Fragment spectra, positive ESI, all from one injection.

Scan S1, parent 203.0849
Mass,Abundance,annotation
155.0806,1.000,C7H11N2O2+
188.0696,0.352,
179.9643,0.164,
161.9548,0.113,
114.0176,0.092,
146.0609,0.089,
143.0765,0.082,
170.0570,0.082,
184.1152,0.082,
84.9601,0.078,
149.1003,0.078,
159.0915,0.078,
178.9746,0.078,
135.0388,0.075,
ID: Ion C8H15N2O2S+, likely [M+H]+ of C8H14N2O2S; structure open. A better scan would help confirm this. RT = 0.9 min

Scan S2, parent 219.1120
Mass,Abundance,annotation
120.0802,1.000,C8H10N+
219.1125,0.573,C12H15N2O2+ precursor
121.0839,0.265,
174.0920,0.146,C11H12NO+
146.0990,0.140,
191.1141,0.082,
196.1361,0.082,
91.0522,0.072,
129.0679,0.070,
118.0623,0.068,
161.0330,0.068,C8H5N2O2+
162.1095,0.066,
99.0550,0.060,C4H7N2O+
130.9991,0.055,
ID: Ion C12H15N2O2+, likely [M+H]+ of C12H14N2O2; structure open. Class: Carboxylic acids and derivatives. A better scan would help confirm this. RT = 2.2 min.
Chance of each structure for C12H14N2O2 [M+H]+: 0.40 Cyclo(L-Phe-Ala), CC1NC(=O)C(Cc2ccccc2)NC1=O | 0.60 something else

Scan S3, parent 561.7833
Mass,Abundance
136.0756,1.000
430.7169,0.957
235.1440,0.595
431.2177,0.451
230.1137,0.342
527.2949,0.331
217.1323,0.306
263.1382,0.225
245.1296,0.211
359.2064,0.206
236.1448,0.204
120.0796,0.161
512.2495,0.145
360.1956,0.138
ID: Unassigned. RT = 2.7 min

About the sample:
Source given for the study: Homo sapiens
MS platform: maXis
Study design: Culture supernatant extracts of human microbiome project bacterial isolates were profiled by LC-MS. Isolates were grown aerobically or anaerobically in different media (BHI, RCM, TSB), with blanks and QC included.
Medium: tryptic soy broth
Setting: anaerobic
Material: culture supernatant
Strain: Peptoniphilus sp. BV3AC2
Extract: SPE, 100% methanol elution
Method: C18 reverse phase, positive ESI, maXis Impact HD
Project: HMP cultures full set
